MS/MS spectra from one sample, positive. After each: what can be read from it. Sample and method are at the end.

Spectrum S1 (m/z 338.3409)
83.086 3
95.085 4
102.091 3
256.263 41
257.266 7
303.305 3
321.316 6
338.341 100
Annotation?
[M+H]+ of C22H43NO; probably N-cyclohexylhexadecanamide, CCCCCCCCCCCCCCCC(=O)NC1CCCCC1 or a near isomer. Likely class: Fatty Acyls. (p = 0.73). Eluted at 989 s.
Structure candidates for C22H43NO [M+H]+, most likely first: N-cyclohexylhexadecanamide, CCCCCCCCCCCCCCCC(=O)NC1CCCCC1: 73%; other: 27%
Peaks: 338.341 C22H44NO+ precursor; 321.316 C22H41O+ loss of NH3; 303.305 C22H39+ loss of H2O + NH3; 256.263 C16H34NO+ loss of C6H10; 102.091 C5H12NO+; 95.085 C7H11+; 83.086 C6H11+

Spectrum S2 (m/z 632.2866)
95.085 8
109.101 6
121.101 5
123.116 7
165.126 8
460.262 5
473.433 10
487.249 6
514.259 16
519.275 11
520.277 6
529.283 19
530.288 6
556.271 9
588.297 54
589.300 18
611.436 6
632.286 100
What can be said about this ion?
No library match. Formula: undetermined. Neutral losses: CO2 to 588.297. Small ions: 123.116 C9H15+, 121.101 C9H13+, 109.101 C8H13+, 95.085 C7H11+. Eluted at 990 s.

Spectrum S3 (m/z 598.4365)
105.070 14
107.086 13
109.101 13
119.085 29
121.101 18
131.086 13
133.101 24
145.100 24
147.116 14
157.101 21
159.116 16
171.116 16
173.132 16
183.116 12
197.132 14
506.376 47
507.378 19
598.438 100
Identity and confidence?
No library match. Formula: undetermined. Small ions: 173.132 C13H17+, 171.116 C13H15+, 159.116 C12H15+, 157.101 C12H13+, 147.116 C11H15+, 145.100 C11H13+, 133.101 C10H13+, 131.086 C10H11+, 121.101 C9H13+, 119.085 C9H11+, 109.101 C8H13+, 107.086 C8H11+, 105.070 C8H9+. Eluted at 984 s.

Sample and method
Source: Lamellodysidea (sponge)
Setting: Solomon Islands
Extract: dichloromethane-methanol (1:1)
Material: frozen sponge tissue
Method: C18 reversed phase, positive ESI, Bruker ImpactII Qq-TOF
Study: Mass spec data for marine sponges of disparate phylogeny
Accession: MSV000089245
